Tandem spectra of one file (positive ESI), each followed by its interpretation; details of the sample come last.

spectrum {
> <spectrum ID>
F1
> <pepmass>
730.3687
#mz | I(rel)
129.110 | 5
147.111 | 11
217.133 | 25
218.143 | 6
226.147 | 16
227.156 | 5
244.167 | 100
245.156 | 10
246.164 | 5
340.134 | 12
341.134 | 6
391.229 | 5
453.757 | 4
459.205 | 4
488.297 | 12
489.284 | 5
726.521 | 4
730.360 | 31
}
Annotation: Ion formula probably C35H52N7O8S+. A better scan would help confirm this. RT 160 s.
Peak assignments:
m/z 217.133 C13H17N2O+
m/z 218.143 C8H20N5S+
m/z 730.360 precursor
Possible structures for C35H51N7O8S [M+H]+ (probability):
0.10 CSCCC(NC(=O)C1CCC(=O)N1)C(=O)N1CCCC1C(=O)NC(Cc1ccccc1)C(=O)N1CCCC1C(=O)NC(CCCCN)C(=O)O (in silico)
0.90 none of these

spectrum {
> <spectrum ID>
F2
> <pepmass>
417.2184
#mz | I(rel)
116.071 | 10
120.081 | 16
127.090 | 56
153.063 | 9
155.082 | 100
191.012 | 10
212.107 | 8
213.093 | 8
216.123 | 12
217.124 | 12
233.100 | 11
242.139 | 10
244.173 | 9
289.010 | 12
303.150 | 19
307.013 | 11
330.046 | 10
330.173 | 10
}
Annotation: Ion C21H29N4O5+, likely [M+H]+ of C21H28N4O5; structure open. A better scan would help confirm this. RT 147 s.
Peak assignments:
m/z 116.071 C5H10NO2+
m/z 120.081 C8H10N+
m/z 155.082 C7H11N2O2+
m/z 212.107 C14H14NO+
m/z 213.093 C14H13O2+
m/z 216.123 C10H18NO4+
m/z 217.124 C14H17O2+
m/z 242.139 C12H20NO4+
m/z 303.150 C20H19N2O+
m/z 330.173 C19H24NO4+ loss of C2H5N3O
Possible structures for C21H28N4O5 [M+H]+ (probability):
0.08 NC(Cc1ccccc1)C(=O)N1CCCC1C(=O)NCC(=O)N1CCCC1C(=O)O
0.04 O=C(CNC(=O)C1CCCN1)NC(Cc1ccccc1)C(=O)N1CCCC1C(=O)O (in silico)
0.03 NCC(=O)N1CCCC1C(=O)NC(Cc1ccccc1)C(=O)N1CCCC1C(=O)O (in silico)
0.85 none of these

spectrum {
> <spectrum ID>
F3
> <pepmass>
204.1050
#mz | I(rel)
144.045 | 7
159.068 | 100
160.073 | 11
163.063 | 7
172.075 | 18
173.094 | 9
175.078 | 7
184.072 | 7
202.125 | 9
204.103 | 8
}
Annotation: Probably not a sample metabolite as such: calcium adduct ion, CaC11H18N+. RT 168 s.

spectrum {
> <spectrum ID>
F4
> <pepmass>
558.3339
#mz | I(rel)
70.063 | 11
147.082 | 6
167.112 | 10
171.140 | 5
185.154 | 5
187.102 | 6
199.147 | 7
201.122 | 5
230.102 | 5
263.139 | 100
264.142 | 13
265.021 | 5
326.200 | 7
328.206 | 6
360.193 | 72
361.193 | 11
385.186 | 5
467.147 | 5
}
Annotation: Ion formula probably C29H44N5O6+. A better scan would help confirm this. RT 164 s.
Peak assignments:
m/z 147.082 C10H11O+
m/z 185.154 C11H21O2+
m/z 199.147 C15H19+
m/z 201.122 C9H17N2O3+
m/z 263.139 C14H19N2O3+
m/z 265.021 C9H5N4O6+
m/z 360.193 C19H26N3O4+
m/z 385.186 C20H25N4O4+
Possible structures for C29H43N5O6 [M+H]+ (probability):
0.42 CC(C)C(N)C(=O)NC(C(=O)N1CCCC1C(=O)N1CCCC1C(=O)NC(Cc1ccccc1)C(=O)O)C(C)C
0.58 none of these

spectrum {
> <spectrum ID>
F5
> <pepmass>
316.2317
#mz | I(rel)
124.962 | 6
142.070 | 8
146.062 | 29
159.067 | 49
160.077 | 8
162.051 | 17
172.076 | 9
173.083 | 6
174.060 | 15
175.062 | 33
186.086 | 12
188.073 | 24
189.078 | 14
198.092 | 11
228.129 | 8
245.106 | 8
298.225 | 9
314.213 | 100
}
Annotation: Ion formula probably C20H30NO2+. RT 309 s.

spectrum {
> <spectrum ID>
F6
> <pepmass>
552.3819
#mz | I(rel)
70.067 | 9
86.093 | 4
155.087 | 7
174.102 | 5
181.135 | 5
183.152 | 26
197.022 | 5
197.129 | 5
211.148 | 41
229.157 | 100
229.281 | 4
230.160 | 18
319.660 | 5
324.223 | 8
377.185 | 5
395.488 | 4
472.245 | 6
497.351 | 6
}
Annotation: Ion C28H50N5O6+, likely [M+H]+ of C28H49N5O6; structure open. RT 184 s.
Peak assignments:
m/z 155.087 C12H11+
m/z 174.102 C10H12N3+
m/z 181.135 C10H17N2O+
m/z 197.129 C10H17N2O2+
m/z 211.148 C16H19+
m/z 324.223 C12H30N5O5+
Possible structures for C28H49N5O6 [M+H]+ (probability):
0.15 CC(C)CC(N)C(=O)N1CCCC1C(=O)NC(CC(C)C)C(=O)N1CCCC1C(=O)NC(CC(C)C)C(=O)O
0.03 CCC(C)C(N)C(=O)N1CCCC1C(=O)NC(C(=O)N1CCCC1C(=O)NC(C(=O)O)C(C)CC)C(C)CC (in silico)
0.82 none of these

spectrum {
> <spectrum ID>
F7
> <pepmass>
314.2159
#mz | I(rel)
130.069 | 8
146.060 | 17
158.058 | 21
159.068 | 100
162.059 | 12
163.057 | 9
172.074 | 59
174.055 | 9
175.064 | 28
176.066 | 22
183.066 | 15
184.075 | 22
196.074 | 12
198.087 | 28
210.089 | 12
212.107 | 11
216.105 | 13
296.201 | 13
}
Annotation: Ion C20H28NO2+, likely [M+H]+ of C20H27NO2; structure open. Likely class: Quinolines and derivatives. RT 278 s.
Peak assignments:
m/z 146.060 C9H8NO+
m/z 172.074 C11H10NO+
m/z 174.055 C10H8NO2+
m/z 184.075 C12H10NO+
m/z 212.107 C14H14NO+
m/z 296.201 C20H26NO+ loss of H2O
Possible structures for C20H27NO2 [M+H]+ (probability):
0.30 2-((Z)-undec-4'-enyl)-4-hydroxyquinoline N-oxide, CCCCCCC=CCCCc1cc(O)c2ccccc2[n+]1[O-]
0.70 none of these

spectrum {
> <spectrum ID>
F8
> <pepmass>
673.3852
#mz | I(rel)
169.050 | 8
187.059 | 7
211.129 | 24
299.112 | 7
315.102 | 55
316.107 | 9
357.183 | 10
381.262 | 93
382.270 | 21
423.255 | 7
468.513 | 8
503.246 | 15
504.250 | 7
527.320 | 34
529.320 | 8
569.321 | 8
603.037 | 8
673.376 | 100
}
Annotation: Tentatively Rha-Rha-C10-C10, CCCCCCCC(CC(=O)O)OC(=O)CC(CCCCCCC)OC1OC(C)C(O)C(O)C1OC1OC(C)C(O)C(O)C1O or a related isomer (C32H58O13, [M+Na]+). RT 297 s.
Peak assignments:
m/z 169.050 C8H9O4+
m/z 211.129 C10H20NaO3+
m/z 423.255 C20H39O9+
m/z 527.320 C26H48NaO9+
m/z 569.321 C26H49O13+
m/z 673.376 precursor
Possible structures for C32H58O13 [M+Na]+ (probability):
0.62 Rha-Rha-C10-C10, CCCCCCCC(CC(=O)O)OC(=O)CC(CCCCCCC)OC1OC(C)C(O)C(O)C1OC1OC(C)C(O)C(O)C1O
0.06 CCCCCCCC(CC(=O)O)OC(=O)CC(CCCCCCC)OC1OC(C)C(O)C(OC2OC(C)C(O)C(O)C2O)C1O
0.05 CCCCCCCC(CC(=O)O)OC(=O)CC(CCCCCCC)OC1(OC2OC(C)C(O)C(O)C2O)COC(C)C(O)C1O
0.04 CCCCCC(C)C(CC(=O)O)OC(=O)CC(OC1OC(C)C(O)C(O)C1OC1OC(C)C(O)C(O)C1O)C(C)CCCCC
0.23 none of these

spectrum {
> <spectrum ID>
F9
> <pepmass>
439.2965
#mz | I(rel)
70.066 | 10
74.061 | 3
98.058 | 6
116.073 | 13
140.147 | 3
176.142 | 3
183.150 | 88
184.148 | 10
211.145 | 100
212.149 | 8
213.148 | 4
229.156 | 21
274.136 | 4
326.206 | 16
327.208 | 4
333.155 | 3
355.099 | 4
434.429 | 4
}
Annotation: Ion C22H39N4O5+, likely [M+H]+ of C22H38N4O5; structure open. A better scan would help confirm this. RT 163 s.
Peak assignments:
m/z 70.066 C4H8N+
m/z 183.150 C10H19N2O+
m/z 211.145 C11H19N2O2+
m/z 326.206 C16H28N3O4+
Possible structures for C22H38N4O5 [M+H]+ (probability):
0.05 CCC(C)C(N)C(=O)N1CCCC1C(=O)NC(CC(C)C)C(=O)N1CCCC1C(=O)O (in silico)
0.04 CC(C)CC(N)C(=O)N1CCCC1C(=O)NC(CC(C)C)C(=O)N1CCCC1C(=O)O (in silico)
0.03 CCC(C)C(NC(=O)C1CCCN1C(=O)C(N)CC(C)C)C(=O)N1CCCC1C(=O)O (in silico)
0.88 none of these

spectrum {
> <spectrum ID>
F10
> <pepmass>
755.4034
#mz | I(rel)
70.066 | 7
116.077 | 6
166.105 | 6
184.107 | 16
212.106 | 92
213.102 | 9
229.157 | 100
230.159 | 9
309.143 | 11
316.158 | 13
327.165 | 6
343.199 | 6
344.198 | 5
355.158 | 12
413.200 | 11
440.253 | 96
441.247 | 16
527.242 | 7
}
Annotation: Ion C33H55N8O12+, likely [M+H]+ of C33H54N8O12; structure open. RT 154 s.
Peak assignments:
m/z 70.066 C4H8N+
m/z 184.107 C8H14N3O2+
m/z 212.106 C14H14NO+
m/z 213.102 C13H13N2O+

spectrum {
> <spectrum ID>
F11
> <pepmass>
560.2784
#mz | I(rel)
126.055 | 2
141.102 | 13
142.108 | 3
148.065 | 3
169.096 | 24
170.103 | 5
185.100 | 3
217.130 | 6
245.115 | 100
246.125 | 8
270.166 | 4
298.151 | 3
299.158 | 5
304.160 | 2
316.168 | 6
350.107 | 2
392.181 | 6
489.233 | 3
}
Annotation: Likely CC(N)C(=O)N1CCCC1C(=O)NC(Cc1ccccc1)C(=O)N1CCCC1C(=O)NC(CCC(=O)O)C(=O)O or a close isomer (C27H37N5O8, [M+H]+). RT 143 s.
Peak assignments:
m/z 141.102 C7H13N2O+
m/z 170.103 C6H12N5O+
m/z 217.130 C8H17N4O3+
Possible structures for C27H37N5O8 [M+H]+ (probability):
0.72 CC(N)C(=O)N1CCCC1C(=O)NC(Cc1ccccc1)C(=O)N1CCCC1C(=O)NC(CCC(=O)O)C(=O)O
0.28 none of these

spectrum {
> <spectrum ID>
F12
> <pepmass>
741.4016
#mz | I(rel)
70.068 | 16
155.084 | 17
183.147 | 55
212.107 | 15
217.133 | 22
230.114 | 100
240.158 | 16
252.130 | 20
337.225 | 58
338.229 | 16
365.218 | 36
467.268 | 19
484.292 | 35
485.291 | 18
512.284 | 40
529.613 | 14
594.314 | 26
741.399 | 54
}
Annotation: Ion formula probably C36H53N8O9+. A better scan would help confirm this. RT 162 s.
Peak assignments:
m/z 155.084 C12H11+
m/z 212.107 C14H14NO+
m/z 217.133 C13H17N2O+
m/z 252.130 C7H18N5O5+
m/z 741.399 precursor
Possible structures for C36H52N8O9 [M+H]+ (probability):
0.39 CCC(C)C(NC(=O)C1CCCN1C(=O)CNC(=O)C1CCCN1C(=O)C(N)Cc1ccccc1)C(=O)N1CCCC1C(=O)NC(CC(N)=O)C(=O)O
0.61 none of these

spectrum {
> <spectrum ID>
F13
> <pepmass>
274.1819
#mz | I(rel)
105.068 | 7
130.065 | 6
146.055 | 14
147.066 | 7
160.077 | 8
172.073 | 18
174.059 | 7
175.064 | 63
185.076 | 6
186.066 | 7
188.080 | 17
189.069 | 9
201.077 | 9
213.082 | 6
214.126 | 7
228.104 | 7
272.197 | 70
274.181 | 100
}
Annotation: Ion formula probably C17H24NO2+. A better scan would help confirm this. RT 282 s.

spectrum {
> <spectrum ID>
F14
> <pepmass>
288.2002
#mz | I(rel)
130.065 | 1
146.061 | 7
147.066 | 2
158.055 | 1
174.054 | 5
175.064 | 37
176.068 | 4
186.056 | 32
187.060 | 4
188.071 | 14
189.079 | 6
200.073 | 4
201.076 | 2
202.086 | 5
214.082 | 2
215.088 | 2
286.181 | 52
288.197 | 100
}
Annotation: Probably not a sample metabolite as such: calcium adduct ion, CaC17H30N+. RT 296 s.

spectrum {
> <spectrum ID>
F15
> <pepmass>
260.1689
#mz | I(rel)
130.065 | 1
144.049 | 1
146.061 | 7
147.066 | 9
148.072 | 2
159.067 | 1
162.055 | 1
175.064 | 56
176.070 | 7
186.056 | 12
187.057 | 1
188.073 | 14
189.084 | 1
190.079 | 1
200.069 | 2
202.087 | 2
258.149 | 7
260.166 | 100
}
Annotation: Ion C16H22NO2+, likely [M+H]+ of C16H21NO2; structure open. RT 261 s.
Peak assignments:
m/z 146.061 C9H8NO+
m/z 188.073 C11H10NO2+ loss of C5H12
m/z 260.166 precursor
Possible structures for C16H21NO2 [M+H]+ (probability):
0.25 2-heptyl-3-hydroxy-4(1H)-Quinolone, CCCCCCCc1nc2ccccc2c(O)c1O
0.75 none of these

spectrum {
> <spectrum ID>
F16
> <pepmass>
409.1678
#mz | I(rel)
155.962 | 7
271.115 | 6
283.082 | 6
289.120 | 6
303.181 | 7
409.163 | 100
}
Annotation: Ion formula probably C22H26NaO6+. A better scan would help confirm this. RT 242 s.

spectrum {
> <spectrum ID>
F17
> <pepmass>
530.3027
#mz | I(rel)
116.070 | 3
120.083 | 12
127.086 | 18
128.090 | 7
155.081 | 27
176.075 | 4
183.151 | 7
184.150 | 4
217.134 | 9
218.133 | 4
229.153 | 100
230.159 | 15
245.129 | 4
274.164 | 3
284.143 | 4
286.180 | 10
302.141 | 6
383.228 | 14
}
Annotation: Tentatively CCC(C)C(NC(=O)C1CCCN1C(=O)CNC(=O)C1CCCN1C(=O)C(N)Cc1ccccc1)C(=O)O or a related isomer (C27H39N5O6, [M+H]+). RT 168 s.
Peak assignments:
m/z 120.083 C8H10N+
m/z 127.086 C6H11N2O+
m/z 155.081 C7H11N2O2+
m/z 183.151 C10H19N2O+
m/z 217.134 C13H17N2O+
m/z 229.153 C11H21N2O3+
m/z 245.129 C14H17N2O2+
m/z 284.143 C21H18N+
m/z 286.180 C18H24NO2+
m/z 302.141 C17H20NO4+
m/z 383.228 C18H31N4O5+
Possible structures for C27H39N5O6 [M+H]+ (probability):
0.36 CCC(C)C(NC(=O)C1CCCN1C(=O)CNC(=O)C1CCCN1C(=O)C(N)Cc1ccccc1)C(=O)O
0.08 CC(C)CC(NC(=O)C1CCCN1C(=O)CNC(=O)C1CCCN1C(=O)C(N)Cc1ccccc1)C(=O)O (in silico)
0.04 CCC(C)C(NC(=O)C1CCCN1C(=O)C(Cc1ccccc1)NC(=O)C1CCCN1C(=O)CN)C(=O)O
0.52 none of these

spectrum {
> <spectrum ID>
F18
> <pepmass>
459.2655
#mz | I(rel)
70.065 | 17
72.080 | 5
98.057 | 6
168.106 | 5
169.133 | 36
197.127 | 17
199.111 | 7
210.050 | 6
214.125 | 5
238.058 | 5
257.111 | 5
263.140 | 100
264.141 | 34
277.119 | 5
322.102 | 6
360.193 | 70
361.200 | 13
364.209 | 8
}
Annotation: Ion formula probably C24H35N4O5+. A better scan would help confirm this. RT 157 s.
Peak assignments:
m/z 70.065 C4H8N+
m/z 72.080 C4H10N+
m/z 169.133 C9H17N2O+
m/z 197.127 C10H17N2O2+
m/z 199.111 C14H15O+
m/z 210.050 C8H8N3O4+
m/z 257.111 C11H17N2O5+
m/z 277.119 C14H17N2O4+
m/z 360.193 C19H26N3O4+ loss of C5H9NO
m/z 364.209 C20H30NO5+ loss of C4H5N3
Possible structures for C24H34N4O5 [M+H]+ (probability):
0.08 CC(C)C(N)C(=O)N1CCCC1C(=O)N1CCCC1C(=O)NC(Cc1ccccc1)C(=O)O (in silico)
0.04 CC(C)C(NC(=O)C1CCCN1)C(=O)N1CCCC1C(=O)NC(Cc1ccccc1)C(=O)O (in silico)
0.03 CC(C)C(N)C(=O)N1CCCC1C(=O)NC(Cc1ccccc1)C(=O)N1CCCC1C(=O)O (in silico)
0.85 none of these

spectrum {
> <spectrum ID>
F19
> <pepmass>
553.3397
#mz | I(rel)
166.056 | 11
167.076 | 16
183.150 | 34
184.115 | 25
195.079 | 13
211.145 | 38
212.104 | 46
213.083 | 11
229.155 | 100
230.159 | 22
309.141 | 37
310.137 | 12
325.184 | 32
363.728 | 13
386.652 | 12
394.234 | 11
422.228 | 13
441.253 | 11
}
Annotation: Ion C26H45N6O7+, likely [M+H]+ of C26H44N6O7; structure open. A better scan would help confirm this. RT 147 s.
Peak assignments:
m/z 183.150 C10H19N2O+
m/z 211.145 C11H19N2O2+
m/z 213.083 C4H13N4O6+
m/z 229.155 C11H21N2O3+
m/z 422.228 C21H32N3O6+
m/z 441.253 C24H33N4O4+
Possible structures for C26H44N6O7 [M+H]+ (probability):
0.30 CC(C)CC(N)C(=O)N1CCCC1C(=O)NC(C(=O)N1CCCC1C(=O)NC(CCC(N)=O)C(=O)O)C(C)C
0.04 CCC(C)C(N)C(=O)N1CCCC1C(=O)NC(C(=O)N1CCCC1C(=O)NC(CCC(N)=O)C(=O)O)C(C)C (in silico)
0.66 none of these

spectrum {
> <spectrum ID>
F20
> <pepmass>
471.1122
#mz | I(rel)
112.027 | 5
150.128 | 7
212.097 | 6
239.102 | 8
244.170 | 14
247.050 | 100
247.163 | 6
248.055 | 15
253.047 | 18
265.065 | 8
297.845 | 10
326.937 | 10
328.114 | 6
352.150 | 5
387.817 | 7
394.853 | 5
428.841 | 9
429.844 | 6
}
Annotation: Ion formula probably C26H16N4NaO4+. A better scan would help confirm this. RT 205 s.
Peak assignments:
m/z 328.114 C25H14N+

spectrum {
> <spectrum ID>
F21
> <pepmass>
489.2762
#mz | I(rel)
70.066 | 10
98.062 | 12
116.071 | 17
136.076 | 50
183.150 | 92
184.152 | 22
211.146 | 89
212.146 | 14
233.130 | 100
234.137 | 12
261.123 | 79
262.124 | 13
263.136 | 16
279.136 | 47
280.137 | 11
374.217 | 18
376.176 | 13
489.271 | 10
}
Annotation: Ion C25H37N4O6+, likely [M+H]+ of C25H36N4O6; structure open. A better scan would help confirm this. RT 149 s.
Peak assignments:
m/z 70.066 C4H8N+
m/z 98.062 C5H8NO+
m/z 116.071 C5H10NO2+
m/z 136.076 C8H10NO+
m/z 183.150 C10H19N2O+
m/z 212.146 C15H18N+
m/z 261.123 C14H17N2O3+
m/z 376.176 C20H26NO6+
m/z 489.271 precursor
Possible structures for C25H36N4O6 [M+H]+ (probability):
0.24 CC(C)CC(N)C(=O)N1CCCC1C(=O)NC(Cc1ccc(O)cc1)C(=O)N1CCCC1C(=O)O
0.04 CCC(C)C(N)C(=O)N1CCCC1C(=O)NC(Cc1ccc(O)cc1)C(=O)N1CCCC1C(=O)O (in silico)
0.72 none of these

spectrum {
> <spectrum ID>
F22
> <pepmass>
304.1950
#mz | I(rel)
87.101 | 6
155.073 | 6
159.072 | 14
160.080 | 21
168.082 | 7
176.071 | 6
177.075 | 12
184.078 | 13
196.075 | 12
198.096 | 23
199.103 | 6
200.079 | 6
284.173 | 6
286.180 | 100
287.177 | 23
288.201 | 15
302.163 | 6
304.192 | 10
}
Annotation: Ion formula probably C18H26NO3+. A better scan would help confirm this. Much of the strong signal is not assigned to this ion. RT 239 s.

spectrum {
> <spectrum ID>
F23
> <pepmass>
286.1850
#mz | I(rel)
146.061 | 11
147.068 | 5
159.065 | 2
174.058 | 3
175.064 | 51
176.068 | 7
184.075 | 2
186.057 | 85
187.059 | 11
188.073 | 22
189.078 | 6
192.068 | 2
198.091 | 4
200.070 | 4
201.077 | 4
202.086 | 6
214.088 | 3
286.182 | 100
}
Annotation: Probably not a sample metabolite as such: calcium adduct ion, CaC15H29NNa+. RT 298 s.

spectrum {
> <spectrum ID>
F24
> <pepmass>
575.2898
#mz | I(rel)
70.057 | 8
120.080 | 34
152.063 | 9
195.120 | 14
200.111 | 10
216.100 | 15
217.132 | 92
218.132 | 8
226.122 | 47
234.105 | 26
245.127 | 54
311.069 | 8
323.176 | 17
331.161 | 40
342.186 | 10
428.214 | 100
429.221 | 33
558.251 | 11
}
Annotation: Ion formula probably C27H39N6O8+. A better scan would help confirm this. RT 139 s.
Peak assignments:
m/z 120.080 C8H10N+
m/z 217.132 C13H17N2O+
m/z 226.122 C15H16NO+
m/z 558.251 C27H36N5O8+ loss of NH3
Possible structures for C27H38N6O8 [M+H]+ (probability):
0.48 NC(=O)CCC(NC(=O)C1CCCN1C(=O)C1CCCN1C(=O)C(N)Cc1ccccc1)C(=O)NC(CO)C(=O)O
0.52 none of these

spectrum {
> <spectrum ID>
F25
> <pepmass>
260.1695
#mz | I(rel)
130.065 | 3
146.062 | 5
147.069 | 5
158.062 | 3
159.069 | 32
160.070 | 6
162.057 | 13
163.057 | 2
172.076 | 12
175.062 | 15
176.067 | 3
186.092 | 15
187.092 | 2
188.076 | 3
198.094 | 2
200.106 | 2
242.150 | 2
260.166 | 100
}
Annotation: Probably not a sample metabolite as such: calcium adduct ion, CaC15H26N+. RT 228 s.

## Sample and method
Organism or sample type: Pseudomonas aeruginosa
Acquired on: microTOF LC
Preparation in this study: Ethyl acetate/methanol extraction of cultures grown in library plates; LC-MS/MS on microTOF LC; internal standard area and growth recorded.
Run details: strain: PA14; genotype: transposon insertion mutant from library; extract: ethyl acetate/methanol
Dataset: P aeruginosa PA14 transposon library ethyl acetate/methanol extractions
Keywords: proteomics
Repository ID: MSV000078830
